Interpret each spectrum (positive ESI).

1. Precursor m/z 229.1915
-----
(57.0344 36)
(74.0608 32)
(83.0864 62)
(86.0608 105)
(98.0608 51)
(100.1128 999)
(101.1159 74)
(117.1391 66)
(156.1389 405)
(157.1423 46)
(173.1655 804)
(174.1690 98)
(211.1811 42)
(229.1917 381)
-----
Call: Likely N-[6-(propanoylamino)hexyl]propanamide, CCC(=O)NCCCCCCNC(=O)CC (C12H24N2O2, [M+H]+). Likely class: Carboxylic acids and derivatives. (p = 0.73). RT 8.4 min.
Ranked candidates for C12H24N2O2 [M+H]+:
- N-[6-(propanoylamino)hexyl]propanamide, CCC(=O)NCCCCCCNC(=O)CC 0.73
- other 0.27
Peak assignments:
- 229.1917 = C12H25N2O2+ (precursor)
- 211.1811 = C12H23N2O+ (H2O lost)
- 173.1655 = C9H21N2O+ (C3H4O lost)
- 156.1389 = C9H18NO+ (C3H7NO lost)
- 117.1391 = C6H17N2+
- 100.1128 = C6H14N+
- 98.0608 = C5H8NO+
- 86.0608 = C4H8NO+
- 83.0864 = C6H11+

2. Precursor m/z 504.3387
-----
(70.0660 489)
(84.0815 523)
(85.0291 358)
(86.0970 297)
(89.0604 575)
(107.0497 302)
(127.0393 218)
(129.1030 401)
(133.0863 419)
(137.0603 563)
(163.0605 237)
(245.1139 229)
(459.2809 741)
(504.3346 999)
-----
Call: Small ions: 133.0863 C6H13O3+, 129.1030 C6H13N2O+, 127.0393 C6H7O3+, 107.0497 C7H7O+, 89.0604 C4H9O2+, 86.0970 C5H12N+, 85.0291 C4H5O2+, 84.0815 C5H10N+. RT 8.5 min.

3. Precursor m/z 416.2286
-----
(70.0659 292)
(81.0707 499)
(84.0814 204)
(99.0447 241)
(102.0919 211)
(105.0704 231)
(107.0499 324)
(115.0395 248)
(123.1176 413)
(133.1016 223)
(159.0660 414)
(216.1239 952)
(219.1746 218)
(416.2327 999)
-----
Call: Ranked ion formulas (unconfirmed): C20H34NO8+ (92% of fragment height). Assuming C20H34NO8+: fragments: 219.1746 C15H23O+, 216.1239 C10H18NO4+, 159.0660 C7H11O4+, 133.1016 C10H13+, 123.1176 C9H15+, 115.0395 C5H7O3+, 107.0499 C7H7O+, 105.0704 C8H9+, 99.0447 C5H7O2+, 81.0707 C6H9+. RT 8.5 min.

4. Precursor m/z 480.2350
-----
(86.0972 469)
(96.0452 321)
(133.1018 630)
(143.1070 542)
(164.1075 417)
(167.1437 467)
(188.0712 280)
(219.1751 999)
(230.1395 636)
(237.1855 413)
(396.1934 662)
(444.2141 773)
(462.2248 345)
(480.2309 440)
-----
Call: Ion C23H34N3O8+, likely [M+H]+ of C23H33N3O8; structure open. This scan alone may not settle the call. (p = 0.86). RT 8.5 min.
Ranked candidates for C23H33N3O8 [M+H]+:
- CC(C)CC(NCC(=O)C(O)C(O)C(O)CO)C(=O)NC(Cc1c[nH]c2ccccc12)C(=O)O (in silico) 0.12
- CCC(C)C(NCC(=O)C(O)C(O)C(O)CO)C(=O)NC(Cc1c[nH]c2ccccc12)C(=O)O (in silico) 0.04
- other 0.84
Peak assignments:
- 480.2309 = C23H34N3O8+ (precursor)
- 462.2248 = C23H32N3O7+ (H2O lost)
- 444.2141 = C23H30N3O6+ (2 H2O lost)
- 396.1934 = C22H26N3O4+ (CH8O4 lost)
- 237.1855 = C15H25O2+
- 230.1395 = C11H20NO4+
- 219.1751 = C15H23O+
- 188.0712 = C11H10NO2+
- 167.1437 = C11H19O+
- 164.1075 = C10H14NO+
- 143.1070 = C8H15O2+
- 133.1018 = C10H13+
- 96.0452 = C5H6NO+
- 86.0972 = C5H12N+

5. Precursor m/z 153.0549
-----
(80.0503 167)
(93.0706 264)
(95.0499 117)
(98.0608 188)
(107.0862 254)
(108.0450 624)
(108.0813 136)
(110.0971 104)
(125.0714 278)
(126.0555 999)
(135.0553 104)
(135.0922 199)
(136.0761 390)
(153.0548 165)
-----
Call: Ion C8H9O3+, likely [M+H]+ of C8H8O3; structure open. Much of the strong signal is not assigned to this ion. RT 8.5 min.

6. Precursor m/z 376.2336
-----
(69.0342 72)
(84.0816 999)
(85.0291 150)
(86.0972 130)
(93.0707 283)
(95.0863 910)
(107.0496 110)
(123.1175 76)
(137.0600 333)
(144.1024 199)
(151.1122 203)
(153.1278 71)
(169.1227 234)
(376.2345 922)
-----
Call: Ion formula probably C18H34NO7+. (p = 0.65). RT 8.5 min.
Peak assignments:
- 376.2345 = C18H34NO7+ (precursor)
- 169.1227 = C10H17O2+
- 153.1278 = C10H17O+
- 151.1122 = C10H15O+
- 144.1024 = C7H14NO2+
- 137.0600 = C8H9O2+
- 123.1175 = C9H15+
- 107.0496 = C7H7O+
- 95.0863 = C7H11+
- 93.0707 = C7H9+
- 86.0972 = C5H12N+
- 85.0291 = C4H5O2+
- 84.0816 = C5H10N+
- 69.0342 = C4H5O+

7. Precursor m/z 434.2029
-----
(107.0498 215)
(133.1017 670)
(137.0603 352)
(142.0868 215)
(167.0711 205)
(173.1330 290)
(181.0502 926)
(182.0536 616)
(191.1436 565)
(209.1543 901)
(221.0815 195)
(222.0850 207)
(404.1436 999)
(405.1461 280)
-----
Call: Ion formula probably C19H32NO10+. This scan alone may not settle the call. (p = 0.86). RT 8.5 min.
Peak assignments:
- 221.0815 = C12H13O4+
- 209.1543 = C13H21O2+
- 191.1436 = C13H19O+
- 181.0502 = C9H9O4+
- 173.1330 = C13H17+
- 167.0711 = C9H11O3+
- 137.0603 = C8H9O2+
- 133.1017 = C10H13+
- 107.0498 = C7H7O+

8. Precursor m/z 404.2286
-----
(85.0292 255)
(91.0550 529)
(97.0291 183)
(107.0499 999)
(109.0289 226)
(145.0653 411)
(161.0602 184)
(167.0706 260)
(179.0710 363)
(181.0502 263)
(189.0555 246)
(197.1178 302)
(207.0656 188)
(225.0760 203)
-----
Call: Ion formula probably C19H34NO8+. (p = 0.82). RT 8.5 min.
Peak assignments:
- 207.0656 = C11H11O4+
- 197.1178 = C11H17O3+
- 189.0555 = C11H9O3+
- 181.0502 = C9H9O4+
- 179.0710 = C10H11O3+
- 167.0706 = C9H11O3+
- 161.0602 = C10H9O2+
- 145.0653 = C10H9O+
- 109.0289 = C6H5O2+
- 107.0499 = C7H7O+
- 97.0291 = C5H5O2+
- 91.0550 = C7H7+
- 85.0292 = C4H5O2+

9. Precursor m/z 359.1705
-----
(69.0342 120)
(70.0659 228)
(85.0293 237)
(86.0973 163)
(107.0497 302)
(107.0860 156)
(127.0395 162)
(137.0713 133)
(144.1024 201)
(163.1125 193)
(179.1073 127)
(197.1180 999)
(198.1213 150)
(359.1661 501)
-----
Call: Losses from the precursor: C6H10O5 to 197.1180, C6H12O6 to 179.1073. Small ions: 163.1125 C11H15O+, 144.1024 C7H14NO2+, 137.0713 C7H9N2O+, 127.0395 C6H7O3+, 107.0860 C8H11+, 107.0497 C7H7O+, 86.0973 C5H12N+, 85.0293 C4H5O2+, 70.0659 C4H8N+, 69.0342 C4H5O+. RT 8.5 min.

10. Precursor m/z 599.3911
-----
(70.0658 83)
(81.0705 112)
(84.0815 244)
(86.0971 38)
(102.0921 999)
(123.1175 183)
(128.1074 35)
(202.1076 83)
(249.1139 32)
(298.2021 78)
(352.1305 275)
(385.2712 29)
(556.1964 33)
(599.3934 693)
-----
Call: Small ions: 123.1175 C9H15+, 102.0921 C5H12NO+, 84.0815 C5H10N+, 81.0705 C6H9+, 70.0658 C4H8N+. RT 8.5 min.

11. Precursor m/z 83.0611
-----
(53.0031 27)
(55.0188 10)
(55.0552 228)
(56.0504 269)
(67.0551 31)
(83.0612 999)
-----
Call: Ion formula probably C4H7N2+. (p = 0.83). RT 8.5 min.
Ranked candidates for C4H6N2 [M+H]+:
- Fomepizole, Cc1cn[nH]c1 0.09
- 4-methylimidazole, Cc1cnc[nH]1 0.07
- 1-Methylimidazole, Cn1ccnc1 0.05
- 2-Methylimidazole, Cc1ncc[nH]1 0.04
- other 0.75
Peak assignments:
- 83.0612 = C4H7N2+ (precursor)
- 56.0504 = C3H6N+ (HCN lost)

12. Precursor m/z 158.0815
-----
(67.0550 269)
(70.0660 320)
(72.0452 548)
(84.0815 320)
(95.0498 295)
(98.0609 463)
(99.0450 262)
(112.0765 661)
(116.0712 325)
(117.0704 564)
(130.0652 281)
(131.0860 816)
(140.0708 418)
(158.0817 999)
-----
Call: Ion C7H12NO3+, likely [M+H]+ of C7H11NO3; structure open. (p = 0.74). RT 8.5 min.
Peak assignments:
- 158.0817 = C7H12NO3+ (precursor)
- 140.0708 = C7H10NO2+ (H2O lost)
- 116.0712 = C5H10NO2+ (C2H2O lost)
- 112.0765 = C6H10NO+ (CH2O2 lost)
- 99.0450 = C5H7O2+ (C2H5NO lost)
- 98.0609 = C5H8NO+ (C2H4O2 lost)
- 95.0498 = C6H7O+ (CH5NO2 lost)
- 84.0815 = C5H10N+ (C2H2O3 lost)
- 72.0452 = C3H6NO+ (C4H6O2 lost)
- 70.0660 = C4H8N+ (C3H4O3 lost)
- 67.0550 = C5H7+ (C2H5NO3 lost)

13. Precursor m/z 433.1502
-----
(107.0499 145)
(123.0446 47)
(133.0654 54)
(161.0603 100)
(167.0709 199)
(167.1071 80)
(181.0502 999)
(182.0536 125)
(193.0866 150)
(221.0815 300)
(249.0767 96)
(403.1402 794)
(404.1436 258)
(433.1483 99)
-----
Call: Ion C22H25O9+, likely [M+H]+ of C22H24O9; structure open. (p = 0.85). RT 8.5 min.
Ranked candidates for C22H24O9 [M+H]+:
- C=C(C(=O)c1cc(OC)c(O)c(OC)c1)C(CO)C(=O)c1cc(OC)c(O)c(OC)c1 0.18
- COc1cc(C2OC(=O)C3C(c4cc(OC)c(O)c(OC)c4)OCC23)cc(OC)c1O (in silico) 0.09
- other 0.73
Peak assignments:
- 433.1483 = C22H25O9+ (precursor)
- 403.1402 = C21H23O8+ (CH2O lost)
- 249.0767 = C13H13O5+
- 221.0815 = C12H13O4+
- 193.0866 = C11H13O3+
- 181.0502 = C9H9O4+
- 167.1071 = C10H15O2+
- 167.0709 = C9H11O3+
- 161.0603 = C10H9O2+
- 133.0654 = C9H9O+
- 123.0446 = C7H7O2+
- 107.0499 = C7H7O+

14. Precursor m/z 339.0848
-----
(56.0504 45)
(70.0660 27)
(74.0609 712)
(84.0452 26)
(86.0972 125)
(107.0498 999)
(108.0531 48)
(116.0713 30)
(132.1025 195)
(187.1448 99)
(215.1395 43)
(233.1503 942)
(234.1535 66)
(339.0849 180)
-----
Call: Small ions: 132.1025 C6H14NO2+, 107.0498 C7H7O+, 86.0972 C5H12N+, 74.0609 C3H8NO+. RT 8.5 min.

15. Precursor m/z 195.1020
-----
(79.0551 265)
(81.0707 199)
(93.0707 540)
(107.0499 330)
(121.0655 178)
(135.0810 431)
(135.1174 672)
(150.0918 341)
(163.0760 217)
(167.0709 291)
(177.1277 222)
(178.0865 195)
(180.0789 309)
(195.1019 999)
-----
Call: Ion C11H15O3+, likely [M+H]+ of C11H14O3; structure open. (p = 0.86). RT 8.5 min.
Peak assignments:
- 195.1019 = C11H15O3+ (precursor)
- 180.0789 = C10H12O3+•
- 167.0709 = C9H11O3+ (C2H4 lost)
- 163.0760 = C10H11O2+ (CH4O lost)
- 135.0810 = C9H11O+ (C2H4O2 lost)
- 121.0655 = C8H9O+ (C3H6O2 lost)
- 107.0499 = C7H7O+ (C4H8O2 lost)
- 93.0707 = C7H9+
- 81.0707 = C6H9+
- 79.0551 = C6H7+

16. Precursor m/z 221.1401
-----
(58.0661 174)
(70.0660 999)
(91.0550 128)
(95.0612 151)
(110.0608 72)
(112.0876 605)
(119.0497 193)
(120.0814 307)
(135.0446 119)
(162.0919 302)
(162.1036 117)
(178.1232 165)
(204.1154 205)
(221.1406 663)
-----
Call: Ion formula probably C11H17N4O+. (p = 0.65). RT 8.5 min.
Peak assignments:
- 221.1406 = C11H17N4O+ (precursor)
- 162.1036 = C9H12N3+ (C2H5NO lost)
- 162.0919 = C10H12NO+ (CH5N3 lost)
- 120.0814 = C8H10N+
- 119.0497 = C8H7O+
- 112.0876 = C5H10N3+
- 110.0608 = C6H8NO+
- 95.0612 = C5H7N2+
- 91.0550 = C7H7+
- 70.0660 = C4H8N+
- 58.0661 = C3H8N+

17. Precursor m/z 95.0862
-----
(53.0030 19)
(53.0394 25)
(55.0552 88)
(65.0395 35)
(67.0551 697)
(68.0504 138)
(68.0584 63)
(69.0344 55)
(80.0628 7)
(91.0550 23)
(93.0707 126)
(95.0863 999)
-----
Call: Losses from the precursor: C2H4 to 67.0551. Small ions: 93.0707 C7H9+. RT 8.5 min.

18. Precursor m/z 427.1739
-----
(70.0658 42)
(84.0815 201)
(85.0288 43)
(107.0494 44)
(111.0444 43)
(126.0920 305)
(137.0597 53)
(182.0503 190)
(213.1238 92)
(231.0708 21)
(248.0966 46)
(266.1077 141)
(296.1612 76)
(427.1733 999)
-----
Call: Small ions: 126.0920 C7H12NO+, 111.0444 C6H7O2+, 107.0494 C7H7O+, 85.0288 C4H5O2+, 84.0815 C5H10N+, 70.0658 C4H8N+. RT 8.5 min.

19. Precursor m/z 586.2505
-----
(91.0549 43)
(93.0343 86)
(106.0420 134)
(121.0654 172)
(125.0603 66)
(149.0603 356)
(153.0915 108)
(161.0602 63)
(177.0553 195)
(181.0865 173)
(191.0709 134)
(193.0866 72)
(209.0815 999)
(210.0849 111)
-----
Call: Tentatively Citrusin B, COc1cc(C(O)C(CO)Oc2c(OC)cc(C=CCO)cc2OC)ccc1OC1OC(CO)C(O)C(O)C1O or a related isomer (C27H36O13, [M+NH4]+). (p = 0.52). RT 8.5 min.
Ranked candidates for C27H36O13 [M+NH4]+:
- Citrusin B, COc1cc(C(O)C(CO)Oc2c(OC)cc(C=CCO)cc2OC)ccc1OC1OC(CO)C(O)C(O)C1O 0.30
- Guaiacylglycerol beta-sinapyl ether 7-O-glucoside, COc1cc(C(OC2OC(CO)C(O)C(O)C2O)C(CO)Oc2c(OC)cc(C=CCO)cc2OC)ccc1O 0.11
- COc1cc(C(O)C(CO)Oc2c(OC)cc(C=CCOC3OC(CO)C(O)C(O)C3O)cc2OC)ccc1O 0.03
- other 0.56
Peak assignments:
- 209.0815 = C11H13O4+
- 193.0866 = C11H13O3+
- 191.0709 = C11H11O3+
- 181.0865 = C10H13O3+
- 177.0553 = C10H9O3+
- 161.0602 = C10H9O2+
- 153.0915 = C9H13O2+
- 149.0603 = C9H9O2+
- 125.0603 = C7H9O2+
- 121.0654 = C8H9O+
- 106.0420 = C7H6O+•
- 93.0343 = C6H5O+
- 91.0549 = C7H7+

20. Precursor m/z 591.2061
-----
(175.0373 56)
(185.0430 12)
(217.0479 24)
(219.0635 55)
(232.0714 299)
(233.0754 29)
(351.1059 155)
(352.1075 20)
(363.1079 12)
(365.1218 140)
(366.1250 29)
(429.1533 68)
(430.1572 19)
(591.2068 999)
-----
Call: Tentatively Citrusin B, COc1cc(C(O)C(CO)Oc2c(OC)cc(C=CCO)cc2OC)ccc1OC1OC(CO)C(O)C(O)C1O or a related isomer (C27H36O13, [M+Na]+). (p = 0.59). RT 8.5 min.
Ranked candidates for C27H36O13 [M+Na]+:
- Citrusin B, COc1cc(C(O)C(CO)Oc2c(OC)cc(C=CCO)cc2OC)ccc1OC1OC(CO)C(O)C(O)C1O 0.59
- other 0.41
Peak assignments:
- 591.2068 = C27H36NaO13+ (precursor)
- 429.1533 = C21H26NaO8+
- 365.1218 = C16H22NaO8+
- 232.0714 = C11H13NaO4+•
- 219.0635 = C10H12NaO4+
- 217.0479 = C10H10NaO4+
- 185.0430 = C6H10NaO5+
- 175.0373 = C8H8NaO3+

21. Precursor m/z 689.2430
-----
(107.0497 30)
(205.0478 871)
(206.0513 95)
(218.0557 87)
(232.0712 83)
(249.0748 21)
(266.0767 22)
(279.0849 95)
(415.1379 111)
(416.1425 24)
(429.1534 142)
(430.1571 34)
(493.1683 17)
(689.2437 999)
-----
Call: Ion C32H42NaO15+, likely [M+Na]+ of C32H42O15; structure open. (p = 0.81). RT 8.5 min.
Ranked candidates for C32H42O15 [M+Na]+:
- COc1cc(C(O)C(CO)Oc2c(OC)cc(C(O)C(CO)Oc3c(OC)cc(C(O)C(O)CO)cc3OC)cc2OC)ccc1O (in silico) 0.13
- other 0.87
Peak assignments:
- 689.2437 = C32H42NaO15+ (precursor)
- 429.1534 = C21H26NaO8+
- 415.1379 = C20H24NaO8+
- 279.0849 = C12H16NaO6+
- 218.0557 = C10H11NaO4+•
- 205.0478 = C9H10NaO4+

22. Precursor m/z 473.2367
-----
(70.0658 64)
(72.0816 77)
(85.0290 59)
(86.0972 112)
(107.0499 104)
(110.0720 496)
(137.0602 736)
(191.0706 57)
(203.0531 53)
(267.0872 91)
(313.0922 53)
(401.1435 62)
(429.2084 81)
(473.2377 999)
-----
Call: Ion formula probably C19H33N6O8+. This spectrum alone may not be enough to confirm it. (p = 0.70). RT 8.5 min.
Peak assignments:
- 473.2377 = C19H33N6O8+ (precursor)
- 401.1435 = C14H21N6O8+ (C5H12 lost)
- 267.0872 = C13H15O6+
- 191.0706 = C11H11O3+
- 137.0602 = C8H9O2+
- 110.0720 = C5H8N3+
- 107.0499 = C7H7O+
- 86.0972 = C5H12N+
- 85.0290 = C4H5O2+
- 72.0816 = C4H10N+
- 70.0658 = C4H8N+

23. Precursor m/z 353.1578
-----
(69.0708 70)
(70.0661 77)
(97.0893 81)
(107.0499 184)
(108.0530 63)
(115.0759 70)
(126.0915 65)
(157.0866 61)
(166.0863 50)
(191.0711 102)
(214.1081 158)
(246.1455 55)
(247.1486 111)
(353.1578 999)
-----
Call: Small ions: 157.0866 C8H13O3+, 115.0759 C6H11O2+, 107.0499 C7H7O+. RT 8.6 min.

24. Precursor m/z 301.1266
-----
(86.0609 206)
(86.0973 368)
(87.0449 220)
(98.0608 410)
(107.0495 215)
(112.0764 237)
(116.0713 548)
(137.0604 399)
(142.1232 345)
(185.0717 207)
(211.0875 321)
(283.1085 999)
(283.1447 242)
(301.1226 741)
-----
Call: Small ions: 142.1232 C8H16NO+, 137.0604 C8H9O2+, 116.0713 C5H10NO2+, 112.0764 C6H10NO+, 107.0495 C7H7O+, 98.0608 C5H8NO+, 87.0449 C4H7O2+, 86.0973 C5H12N+, 86.0609 C4H8NO+. RT 8.6 min.

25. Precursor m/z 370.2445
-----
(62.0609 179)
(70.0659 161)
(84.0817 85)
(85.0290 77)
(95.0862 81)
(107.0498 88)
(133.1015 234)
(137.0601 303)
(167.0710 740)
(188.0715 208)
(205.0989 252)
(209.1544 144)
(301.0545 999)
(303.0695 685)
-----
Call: Ion formula probably C16H36NO8+. This spectrum alone may not be enough to confirm it. RT 8.6 min.

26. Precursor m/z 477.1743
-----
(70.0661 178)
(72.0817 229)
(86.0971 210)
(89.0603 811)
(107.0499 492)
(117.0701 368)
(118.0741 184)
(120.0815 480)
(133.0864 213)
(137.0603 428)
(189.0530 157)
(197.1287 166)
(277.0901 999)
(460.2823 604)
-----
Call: Small ions: 133.0864 C6H13O3+, 120.0815 C8H10N+, 117.0701 C9H9+, 107.0499 C7H7O+, 89.0603 C4H9O2+, 86.0971 C5H12N+. RT 8.6 min.

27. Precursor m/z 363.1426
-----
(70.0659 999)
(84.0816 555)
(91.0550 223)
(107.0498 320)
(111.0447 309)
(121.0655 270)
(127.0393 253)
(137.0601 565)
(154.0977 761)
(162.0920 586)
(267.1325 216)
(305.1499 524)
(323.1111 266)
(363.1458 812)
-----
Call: Small ions: 127.0393 C6H7O3+, 121.0655 C8H9O+, 111.0447 C6H7O2+, 107.0498 C7H7O+, 91.0550 C7H7+, 84.0816 C5H10N+, 70.0659 C4H8N+. RT 8.6 min.

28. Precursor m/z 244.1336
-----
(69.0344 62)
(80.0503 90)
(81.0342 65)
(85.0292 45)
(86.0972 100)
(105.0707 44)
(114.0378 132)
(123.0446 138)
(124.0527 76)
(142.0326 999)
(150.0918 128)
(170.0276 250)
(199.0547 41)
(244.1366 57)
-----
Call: Small ions: 150.0918 C9H12NO+, 123.0446 C7H7O2+, 86.0972 C5H12N+, 81.0342 C5H5O+, 80.0503 C5H6N+. RT 8.6 min.

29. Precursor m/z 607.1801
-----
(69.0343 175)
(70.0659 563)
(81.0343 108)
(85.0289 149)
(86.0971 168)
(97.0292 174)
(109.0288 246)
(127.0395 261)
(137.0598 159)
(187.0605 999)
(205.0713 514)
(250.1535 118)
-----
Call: Small ions: 127.0395 C6H7O3+, 109.0288 C6H5O2+, 97.0292 C5H5O2+, 86.0971 C5H12N+, 85.0289 C4H5O2+, 81.0343 C5H5O+, 70.0659 C4H8N+, 69.0343 C4H5O+. RT 8.6 min.

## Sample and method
Species: Cyrtopodium glutiniferum
MS platform: Q Exactive Plus
Preparation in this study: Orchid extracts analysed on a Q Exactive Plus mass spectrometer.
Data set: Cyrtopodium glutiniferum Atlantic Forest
